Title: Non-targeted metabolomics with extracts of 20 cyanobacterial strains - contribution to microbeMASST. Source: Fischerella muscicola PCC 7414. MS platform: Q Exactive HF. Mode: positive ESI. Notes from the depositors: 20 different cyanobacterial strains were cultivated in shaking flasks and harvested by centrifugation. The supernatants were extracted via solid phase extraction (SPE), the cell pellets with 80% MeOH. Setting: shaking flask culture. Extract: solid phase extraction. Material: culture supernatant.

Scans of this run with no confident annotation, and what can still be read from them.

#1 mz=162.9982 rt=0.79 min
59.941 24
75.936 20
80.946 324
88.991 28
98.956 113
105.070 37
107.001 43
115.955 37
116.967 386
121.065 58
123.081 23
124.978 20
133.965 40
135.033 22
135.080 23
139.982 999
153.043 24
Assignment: Likely inorganic or metal-containing ion. Estimated probability 0.80.

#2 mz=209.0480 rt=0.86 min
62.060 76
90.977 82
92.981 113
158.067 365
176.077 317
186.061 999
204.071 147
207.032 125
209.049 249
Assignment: Likely siloxane background ion. This scan alone may not settle the call. Estimated probability 0.93.

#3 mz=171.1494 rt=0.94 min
55.055 91 C4H7+ loss of C5H12N2O
58.066 37
72.045 874 C3H6NO+ loss of C6H13N
72.081 28
83.086 285 C6H11+ loss of C3H8N2O
89.071 999 C3H9N2O+ loss of C6H10
171.149 926 precursor
Assignment: Ion C9H19N2O+, likely [M+H]+ of C9H18N2O; structure open. Estimated probability 0.90.
Candidates for C9H18N2O [M+H]+, with the chance of each: 3-Cyclohexyl-1,1-dimethylurea, CN(C)C(=O)NC1CCCCC1 0.28 | other 0.72

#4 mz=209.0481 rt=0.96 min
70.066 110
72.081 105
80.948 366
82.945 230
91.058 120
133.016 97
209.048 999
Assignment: Likely siloxane background ion. This scan alone may not settle the call. Estimated probability 0.93.

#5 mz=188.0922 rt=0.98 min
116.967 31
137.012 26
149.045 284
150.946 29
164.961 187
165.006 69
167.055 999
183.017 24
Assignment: Likely siloxane background ion. Estimated probability 0.95.

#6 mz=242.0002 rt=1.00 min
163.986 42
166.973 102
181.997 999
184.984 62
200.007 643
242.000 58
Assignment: Likely inorganic or metal-containing ion. This scan alone may not settle the call. Estimated probability 0.71.

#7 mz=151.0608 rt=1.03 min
61.011 21
73.047 554
81.071 21
86.993 22
91.058 999 C4H11S+ loss of C2H4S
100.025 40
105.003 23
105.071 20
118.036 25
123.080 22
128.019 72
136.037 24
146.030 24
151.061 802 precursor
Assignment: Ion formula probably C6H15S2+. Estimated probability 0.65.
Candidates for C6H15S2 [M]+, with the chance of each: CC[S+](CC)CCS (in silico) 0.20 | other 0.80

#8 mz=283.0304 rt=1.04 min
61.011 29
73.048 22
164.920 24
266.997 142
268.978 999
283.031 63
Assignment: Likely inorganic or metal-containing ion. Estimated probability 0.80.

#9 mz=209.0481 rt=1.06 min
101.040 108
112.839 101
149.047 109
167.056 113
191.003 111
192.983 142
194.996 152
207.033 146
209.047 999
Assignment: Likely siloxane background ion. This scan alone may not settle the call. Estimated probability 0.93.

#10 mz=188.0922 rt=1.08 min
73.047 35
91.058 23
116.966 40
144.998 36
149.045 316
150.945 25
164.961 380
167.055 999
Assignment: Likely siloxane background ion. Estimated probability 0.95.

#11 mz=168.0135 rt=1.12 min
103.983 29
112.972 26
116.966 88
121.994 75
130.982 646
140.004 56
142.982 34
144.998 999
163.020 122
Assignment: Likely inorganic or metal-containing ion. This scan alone may not settle the call. Estimated probability 0.78.

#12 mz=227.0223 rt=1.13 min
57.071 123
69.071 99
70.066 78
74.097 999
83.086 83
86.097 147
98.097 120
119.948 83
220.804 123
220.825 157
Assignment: No confident formula. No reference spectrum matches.

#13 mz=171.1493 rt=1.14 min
55.055 95 C4H7+ loss of C5H12N2O
72.045 817 C3H6NO+ loss of C6H13N
72.081 61 C4H10N+ loss of C5H9NO
83.086 265 C6H11+ loss of C3H8N2O
86.097 23
89.071 999 C3H9N2O+ loss of C6H10
130.982 29
171.149 857 precursor
Assignment: Ion C9H19N2O+, likely [M+H]+ of C9H18N2O; structure open. Estimated probability 0.90.
Candidates for C9H18N2O [M+H]+, with the chance of each: 3-Cyclohexyl-1,1-dimethylurea, CN(C)C(=O)NC1CCCCC1 0.28 | other 0.72

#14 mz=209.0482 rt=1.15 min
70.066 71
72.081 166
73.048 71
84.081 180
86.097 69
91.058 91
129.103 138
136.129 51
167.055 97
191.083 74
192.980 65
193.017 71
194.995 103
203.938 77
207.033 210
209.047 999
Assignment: Likely siloxane background ion. This scan alone may not settle the call. Estimated probability 0.93.

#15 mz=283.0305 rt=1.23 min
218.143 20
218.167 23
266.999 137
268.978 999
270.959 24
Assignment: Likely inorganic or metal-containing ion. Estimated probability 0.80.

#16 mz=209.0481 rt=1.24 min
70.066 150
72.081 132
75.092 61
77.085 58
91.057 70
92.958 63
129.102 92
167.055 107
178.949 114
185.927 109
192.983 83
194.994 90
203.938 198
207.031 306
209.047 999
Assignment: Likely siloxane background ion. This scan alone may not settle the call. Estimated probability 0.93.

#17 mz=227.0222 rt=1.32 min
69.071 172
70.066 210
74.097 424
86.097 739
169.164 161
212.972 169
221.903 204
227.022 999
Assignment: No confident formula. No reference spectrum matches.

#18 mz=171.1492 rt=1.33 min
55.055 102 C4H7+ loss of C5H12N2O
72.045 922 C3H6NO+ loss of C6H13N
72.081 20
83.086 238 C6H11+ loss of C3H8N2O
86.097 29
89.071 999 C3H9N2O+ loss of C6H10
130.982 32
132.978 42
171.149 948 precursor
Assignment: Ion C9H19N2O+, likely [M+H]+ of C9H18N2O; structure open. Estimated probability 0.90.
Candidates for C9H18N2O [M+H]+, with the chance of each: 3-Cyclohexyl-1,1-dimethylurea, CN(C)C(=O)NC1CCCCC1 0.28 | other 0.72

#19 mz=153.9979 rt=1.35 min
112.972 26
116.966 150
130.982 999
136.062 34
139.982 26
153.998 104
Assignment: Likely inorganic or metal-containing ion. Estimated probability 0.80.
